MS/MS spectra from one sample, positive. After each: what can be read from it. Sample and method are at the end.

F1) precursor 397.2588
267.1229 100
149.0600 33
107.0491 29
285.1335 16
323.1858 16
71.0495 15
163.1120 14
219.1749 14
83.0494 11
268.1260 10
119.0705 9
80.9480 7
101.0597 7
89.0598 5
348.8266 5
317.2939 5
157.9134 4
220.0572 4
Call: Likely CC(C)(C)c1cc(CCC(=O)OCC(CO)(CO)CO)cc(C(C)(C)C)c1O (C22H36O6, [M+H]+). Retention 4.4 min.
Peaks: 71.0495 = C4H7O+; 83.0494 = C5H7O+; 101.0597 = C5H9O2+; 107.0491 = C7H7O+ hydroxybenzyl; 119.0705 = C5H11O3+ (*CC(CO)(CO)CO); 149.0600 = C9H9O2+; 163.1120 = C11H15O+; 219.1749 = C15H23O+ (*Cc1cc(C(C)(C)C)c(O)c(C(C)(C)C)c1); 267.1229 = C14H19O5+; 285.1335 = C14H21O6+; 323.1858 = C18H27O5+
Candidates for C22H36O6 [M+H]+, with the chance of each: CC(C)(C)c1cc(CCC(=O)OCC(CO)(CO)CO)cc(C(C)(C)C)c1O 70%; CC(C)(C)c1cc(CCC(=O)C(O)C(CO)(CO)CO)cc(C(C)(C)C)c1O 3%; none of these 27%

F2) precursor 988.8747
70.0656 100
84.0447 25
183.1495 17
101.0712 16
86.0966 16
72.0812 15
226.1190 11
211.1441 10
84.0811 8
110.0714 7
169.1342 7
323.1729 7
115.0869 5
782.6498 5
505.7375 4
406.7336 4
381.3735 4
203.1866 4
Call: Fragments with one fitting formula: 169.1342 C9H17N2O+, 115.0869 C5H11N2O+, 110.0714 C5H8N3+, 101.0712 C4H9N2O+, 86.0966 C5H12N+, 84.0811 C5H10N+, 84.0447 C4H6NO+, 72.0812 C4H10N+, 70.0656 C4H8N+. Commonly read as 86.0966 (leucine or isoleucine immonium), 84.0447 (glutamate or glutamine fragment), 70.0656 (proline immonium), though other structures fit. No confident formula. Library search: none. Retention 4.6 min.

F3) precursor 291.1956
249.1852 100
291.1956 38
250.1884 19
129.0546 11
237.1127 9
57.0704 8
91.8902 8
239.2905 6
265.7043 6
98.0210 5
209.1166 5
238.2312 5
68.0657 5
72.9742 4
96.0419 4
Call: Ion formula probably C18H27O3+. The call may need more than this one scan. Retention 5.0 min.
Peaks: 57.0704 = C4H9+; 129.0546 = C6H9O3+; 209.1166 = C12H17O3+; 249.1852 = C16H25O2+; 291.1956 = C18H27O3+ (precursor)

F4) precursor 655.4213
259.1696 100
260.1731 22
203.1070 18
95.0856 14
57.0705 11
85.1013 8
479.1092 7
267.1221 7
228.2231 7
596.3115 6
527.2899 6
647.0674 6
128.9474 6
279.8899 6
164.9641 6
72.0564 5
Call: Fragments with one fitting formula: 95.0856 C7H11+, 85.1013 C6H13+. No confident formula. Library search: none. Retention 6.5 min.

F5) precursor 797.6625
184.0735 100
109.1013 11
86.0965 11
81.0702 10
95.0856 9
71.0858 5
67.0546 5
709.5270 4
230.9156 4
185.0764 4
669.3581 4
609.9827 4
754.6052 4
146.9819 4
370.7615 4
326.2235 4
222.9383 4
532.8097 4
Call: Fragments with one fitting formula: 109.1013 C8H13+, 95.0856 C7H11+, 86.0965 C5H12N+, 81.0702 C6H9+, 71.0858 C5H11+, 67.0546 C5H7+. No confident formula. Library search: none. Retention 6.8 min.

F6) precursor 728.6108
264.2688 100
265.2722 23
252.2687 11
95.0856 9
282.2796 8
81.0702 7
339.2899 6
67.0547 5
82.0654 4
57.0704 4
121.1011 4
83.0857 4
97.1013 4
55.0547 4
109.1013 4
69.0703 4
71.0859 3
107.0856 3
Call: Fragments with one fitting formula: 95.0856 C7H11+, 81.0702 C6H9+, 67.0547 C5H7+. Tentative formulas, best first: C46H83NO3P+ (91% of fragment height). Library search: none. Retention 7.0 min.

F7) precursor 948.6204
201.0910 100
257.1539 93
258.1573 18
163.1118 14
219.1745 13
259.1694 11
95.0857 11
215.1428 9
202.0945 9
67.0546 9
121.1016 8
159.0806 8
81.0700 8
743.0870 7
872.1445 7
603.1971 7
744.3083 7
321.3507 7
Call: Fragments with one fitting formula: 163.1118 C11H15O+, 121.1016 C9H13+, 95.0857 C7H11+, 81.0700 C6H9+, 67.0546 C5H7+. No confident formula. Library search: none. Retention 7.2 min.

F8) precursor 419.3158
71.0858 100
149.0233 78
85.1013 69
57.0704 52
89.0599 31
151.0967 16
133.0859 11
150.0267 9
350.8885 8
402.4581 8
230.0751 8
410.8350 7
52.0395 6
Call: Fragments with one fitting formula: 151.0967 C6H15O4+, 133.0859 C6H13O3+, 89.0599 C4H9O2+, 85.1013 C6H13+, 71.0858 C5H11+, 57.0704 C4H9+. Commonly read as 89.0599 (polyethylene glycol unit), though other structures fit. No confident formula. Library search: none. Retention 7.5 min.

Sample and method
Organism or sample type: Homo sapiens
Mass spectrometer: Q Exactive
Material: human milk
Accession: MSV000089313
